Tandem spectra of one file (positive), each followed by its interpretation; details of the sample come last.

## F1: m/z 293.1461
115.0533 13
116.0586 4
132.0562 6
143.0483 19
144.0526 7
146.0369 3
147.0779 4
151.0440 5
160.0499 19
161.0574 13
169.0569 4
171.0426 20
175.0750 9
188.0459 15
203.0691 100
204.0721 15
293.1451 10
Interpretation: Ion C13H22N2NaO4+, likely [M+Na]+ of C13H22N2O4; structure open. Likely class: Carboxylic acids and derivatives. A better scan would help confirm this. Estimated probability 0.90. tR 3.4 min.
Assigned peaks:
  115.0533 = C9H7+ loss of C4H15N2NaO4
  143.0483 = C10H7O+ loss of C3H15N2NaO3
  160.0499 = C10H8O2+•
  161.0574 = C10H9O2+ loss of C3H13N2NaO2
  293.1451 = C13H22N2NaO4+ (precursor)

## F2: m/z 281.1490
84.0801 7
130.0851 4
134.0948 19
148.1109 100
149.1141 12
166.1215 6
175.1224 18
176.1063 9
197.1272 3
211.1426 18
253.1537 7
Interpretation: Ion C14H21N2O4+, likely [M+H]+ of C14H20N2O4; structure open. Estimated probability 0.82. tR 3.6 min.
Possible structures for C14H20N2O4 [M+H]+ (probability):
  CC(=O)NC(CCCCn1c(C)ccc1C=O)C(=O)O (in silico) 0.17
  none of these 0.83
Assigned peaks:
  84.0801 = C5H10N+ loss of C9H11NO4
  130.0851 = C6H12NO2+ loss of C8H9NO2
  134.0948 = C9H12N+ loss of C5H9NO4
  148.1109 = C10H14N+ loss of C4H7NO4
  166.1215 = C10H16NO+ loss of C4H5NO3
  175.1224 = C11H15N2+ loss of C3H6O4
  176.1063 = C11H14NO+ loss of C3H7NO3
  211.1426 = C11H19N2O2+ loss of C3H2O2
  253.1537 = C13H21N2O3+ loss of CO

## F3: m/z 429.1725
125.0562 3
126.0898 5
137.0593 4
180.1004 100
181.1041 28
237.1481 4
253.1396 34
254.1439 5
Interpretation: The ion is C18H30NaO10+. A better scan would help confirm this. tR 3.6 min.

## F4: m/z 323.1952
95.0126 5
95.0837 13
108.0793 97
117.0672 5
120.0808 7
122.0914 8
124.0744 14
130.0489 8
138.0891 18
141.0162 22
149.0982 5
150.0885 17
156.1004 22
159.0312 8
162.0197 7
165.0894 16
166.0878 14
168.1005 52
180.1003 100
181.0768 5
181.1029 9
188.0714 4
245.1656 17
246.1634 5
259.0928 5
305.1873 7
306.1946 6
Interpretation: Best ion formula, uncertain: C17H27N2O4+. Estimated probability 0.64. tR 3.6 min.
Assigned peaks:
  95.0126 = C5H3O2+
  95.0837 = C7H11+
  108.0793 = C7H10N+
  124.0744 = C7H10NO+ loss of C10H17NO3
  130.0489 = C5H8NO3+ loss of C12H19NO
  138.0891 = C8H12NO+ loss of C9H15NO3
  141.0162 = C6H5O4+ loss of C11H22N2
  156.1004 = C8H14NO2+ loss of C9H13NO2
  165.0894 = C10H13O2+ loss of C7H14N2O2
  168.1005 = C9H14NO2+ loss of C8H13NO2
  180.1003 = C10H14NO2+ loss of C7H13NO2

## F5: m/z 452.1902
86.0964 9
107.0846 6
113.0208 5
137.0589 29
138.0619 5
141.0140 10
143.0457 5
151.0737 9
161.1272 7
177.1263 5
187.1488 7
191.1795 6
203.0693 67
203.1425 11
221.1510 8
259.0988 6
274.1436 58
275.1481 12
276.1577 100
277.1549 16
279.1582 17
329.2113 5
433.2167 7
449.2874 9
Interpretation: Best ion formula, uncertain: C22H30NO9+. Likely class: Organooxygen compounds. A better scan would help confirm this. Estimated probability 0.90. tR 3.7 min.
Assigned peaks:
  86.0964 = C5H12N+
  107.0846 = C8H11+
  137.0589 = C8H9O2+
  151.0737 = C9H11O2+
  177.1263 = C12H17O+
  203.0693 = C12H11O3+
  221.1510 = C14H21O2+
  259.0988 = C8H19O9+ loss of C14H11N
  276.1577 = C16H22NO3+ loss of C6H8O6
  277.1549 = C20H21O+ loss of C2H9NO8

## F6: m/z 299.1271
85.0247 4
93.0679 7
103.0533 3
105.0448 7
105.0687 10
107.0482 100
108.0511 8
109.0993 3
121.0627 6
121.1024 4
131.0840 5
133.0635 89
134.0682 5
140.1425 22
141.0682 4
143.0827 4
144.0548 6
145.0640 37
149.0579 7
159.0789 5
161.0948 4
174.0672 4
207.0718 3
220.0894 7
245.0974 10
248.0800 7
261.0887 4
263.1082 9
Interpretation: [M+H]+ of C18H18O4, probably Enterolactone, O=C1OCC(Cc2cccc(O)c2)C1Cc1cccc(O)c1. Estimated probability 0.86. tR 3.7 min.
Possible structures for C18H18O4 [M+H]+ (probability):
  Enterolactone, O=C1OCC(Cc2cccc(O)c2)C1Cc1cccc(O)c1 0.86
  none of these 0.14
Assigned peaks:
  93.0679 = C7H9+
  105.0687 = C8H9+ loss of C10H10O4
  107.0482 = C7H7O+ (*Cc1cccc(O)c1)
  121.0627 = C8H9O+ loss of C10H10O3
  131.0840 = C10H11+ loss of C8H8O4
  133.0635 = C9H9O+ loss of C9H10O3
  141.0682 = C11H9+ loss of C7H10O4
  145.0640 = C10H9O+ loss of C8H10O3
  149.0579 = C9H9O2+ loss of C9H10O2
  159.0789 = C11H11O+ loss of C7H8O3

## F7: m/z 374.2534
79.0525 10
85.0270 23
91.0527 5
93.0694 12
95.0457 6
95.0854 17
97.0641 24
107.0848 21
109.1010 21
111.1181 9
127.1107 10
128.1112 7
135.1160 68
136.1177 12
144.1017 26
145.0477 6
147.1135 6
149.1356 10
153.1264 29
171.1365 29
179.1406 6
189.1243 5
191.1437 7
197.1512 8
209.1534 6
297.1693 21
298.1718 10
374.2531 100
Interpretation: Candidate ion formulas, none certain: C19H36NO6+ 0.58. Under C19H36NO6+: fragments: 197.1512 C12H21O2+, 189.1243 C13H17O+, 179.1406 C12H19O+, 171.1365 C10H19O2+, 153.1264 C10H17O+, 145.0477 C6H9O4+, 135.1160 C10H15+, 127.1107 C8H15O+, 109.1010 C8H13+, 107.0848 C8H11+, 97.0641 C6H9O+, 95.0854 C7H11+, 93.0694 C7H9+, 91.0527 C7H7+, 85.0270 C4H5O2+, 79.0525 C6H7+. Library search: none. tR 3.7 min.

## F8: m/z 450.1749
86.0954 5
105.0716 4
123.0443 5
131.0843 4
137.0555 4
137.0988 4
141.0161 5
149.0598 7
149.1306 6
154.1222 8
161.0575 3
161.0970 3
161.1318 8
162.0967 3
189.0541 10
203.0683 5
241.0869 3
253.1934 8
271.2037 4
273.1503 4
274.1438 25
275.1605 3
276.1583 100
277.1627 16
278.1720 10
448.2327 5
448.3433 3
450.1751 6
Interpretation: Ion C22H28NO9+, likely [M+H]+ of C22H27NO9; structure open. A better scan would help confirm this. Estimated probability 0.89. tR 3.8 min.
Possible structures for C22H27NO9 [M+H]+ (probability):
  O=C(O)C1OC(Oc2cc(C=CC=CC(=O)N3CCCCC3)ccc2O)C(O)C(O)C1O 0.14
  O=C(O)C1OC(Oc2ccc(C=CC=CC(=O)N3CCCCC3)cc2O)C(O)C(O)C1O (in silico) 0.05
  none of these 0.81
Assigned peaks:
  86.0954 = C5H12N+
  131.0843 = C10H11+
  141.0161 = C6H5O4+
  149.1306 = C11H17+
  161.1318 = C12H17+
  203.0683 = C12H11O3+
  253.1934 = C19H25+ loss of C3H3NO9
  271.2037 = C19H27O+ loss of C3HNO8
  276.1583 = C16H22NO3+ loss of C6H6O6
  278.1720 = C16H24NO3+ loss of C6H4O6
  450.1751 = C22H28NO9+ (precursor)

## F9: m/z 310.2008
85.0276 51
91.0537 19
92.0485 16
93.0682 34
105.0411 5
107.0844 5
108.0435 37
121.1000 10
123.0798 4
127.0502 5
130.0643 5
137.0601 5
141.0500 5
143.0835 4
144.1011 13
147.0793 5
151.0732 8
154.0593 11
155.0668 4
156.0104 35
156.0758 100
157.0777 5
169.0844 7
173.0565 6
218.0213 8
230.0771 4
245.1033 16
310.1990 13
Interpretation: A weak lead: CAR 10:3, C17H27NO4, [M+H]+. Estimated probability 0.59. tR 3.8 min.
Assigned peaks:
  85.0276 = C4H5O2+
  91.0537 = C7H7+
  92.0485 = C6H6N+
  93.0682 = C7H9+
  107.0844 = C8H11+
  108.0435 = C6H6NO+
  121.1000 = C9H13+ loss of C8H15NO4
  123.0798 = C8H11O+ loss of C9H17NO3
  130.0643 = C9H8N+ loss of C8H20O4
  144.1011 = C7H14NO2+ loss of C10H14O2
  147.0793 = C10H11O+ loss of C7H17NO3
  151.0732 = C9H11O2+ loss of C8H17NO2
  169.0844 = C9H13O3+ loss of C8H15NO
  310.1990 = C17H28NO4+ (precursor)

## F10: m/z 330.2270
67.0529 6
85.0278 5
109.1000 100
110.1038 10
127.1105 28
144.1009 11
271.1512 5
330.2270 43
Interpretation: Ion C17H32NO5+, likely [M+H]+ of C17H31NO5; structure open. Estimated probability 0.89. tR 3.8 min.
Assigned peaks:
  67.0529 = C5H7+
  85.0278 = C4H5O2+
  109.1000 = C8H13+
  127.1105 = C8H15O+
  144.1009 = C7H14NO2+ loss of C10H18O3
  271.1512 = C14H23O5+ loss of C3H9N
  330.2270 = C17H32NO5+ (precursor)

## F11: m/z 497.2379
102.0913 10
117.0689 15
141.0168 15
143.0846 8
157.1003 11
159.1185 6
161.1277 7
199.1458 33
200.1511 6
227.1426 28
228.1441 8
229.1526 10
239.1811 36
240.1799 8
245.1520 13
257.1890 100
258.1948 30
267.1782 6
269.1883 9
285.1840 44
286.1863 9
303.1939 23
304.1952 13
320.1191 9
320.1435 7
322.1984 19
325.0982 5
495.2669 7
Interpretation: Ion C25H37O10+, likely [M+H]+ of C25H36O10; structure open. Estimated probability 0.86. tR 3.8 min.
Assigned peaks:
  117.0689 = C9H9+
  141.0168 = C6H5O4+
  143.0846 = C11H11+
  157.1003 = C12H13+
  199.1458 = C15H19+
  245.1520 = C16H21O2+
  257.1890 = C18H25O+
  267.1782 = C12H27O6+
  269.1883 = C19H25O+
  285.1840 = C19H25O2+
  303.1939 = C19H27O3+ loss of C6H10O7

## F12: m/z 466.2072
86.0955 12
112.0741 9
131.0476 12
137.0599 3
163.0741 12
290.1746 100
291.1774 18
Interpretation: Ion C23H32NO9+, likely [M+H]+ of C23H31NO9; structure open. tR 3.8 min.

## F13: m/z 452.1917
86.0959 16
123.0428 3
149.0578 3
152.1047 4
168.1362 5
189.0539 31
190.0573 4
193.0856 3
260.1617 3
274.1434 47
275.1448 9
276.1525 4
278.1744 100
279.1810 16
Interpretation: Best ion formula, uncertain: C22H30NO9+. tR 3.8 min.

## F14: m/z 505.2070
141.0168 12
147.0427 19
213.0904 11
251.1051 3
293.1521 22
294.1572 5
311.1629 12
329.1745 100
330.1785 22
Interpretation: Ion C26H33O10+, likely [M+H]+ of C26H32O10; structure open. tR 3.9 min.

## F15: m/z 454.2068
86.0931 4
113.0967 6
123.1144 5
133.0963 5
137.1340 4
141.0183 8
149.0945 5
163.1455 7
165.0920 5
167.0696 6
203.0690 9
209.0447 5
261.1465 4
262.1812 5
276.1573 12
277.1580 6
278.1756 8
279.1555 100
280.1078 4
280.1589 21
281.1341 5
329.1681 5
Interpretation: Ion C22H32NO9+, likely [M+H]+ of C22H31NO9; structure open. A better scan would help confirm this. Estimated probability 0.81. tR 3.9 min.
Possible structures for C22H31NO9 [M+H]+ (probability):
  O=C(O)C1OC(Oc2cc(CCCCC(=O)N3CCCCC3)ccc2O)C(O)C(O)C1O (in silico) 0.09
  O=C(O)C1OC(Oc2ccc(CCCCC(=O)N3CCCCC3)cc2O)C(O)C(O)C1O (in silico) 0.07
  none of these 0.84
Assigned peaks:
  123.1144 = C9H15+
  149.0945 = C10H13O+
  163.1455 = C12H19+
  167.0696 = C9H11O3+
  203.0690 = C12H11O3+
  261.1465 = C16H21O3+ loss of C6H11NO6
  276.1573 = C16H22NO3+ loss of C6H10O6
  279.1555 = C16H23O4+ loss of C6H9NO5
  281.1341 = C15H21O5+ loss of C7H11NO4

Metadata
Organism or sample type: Homo sapiens
Acquired on: maXis
Material: urine
Treatment: shipping simulation
Title: Urine Storage Study 5.16.22
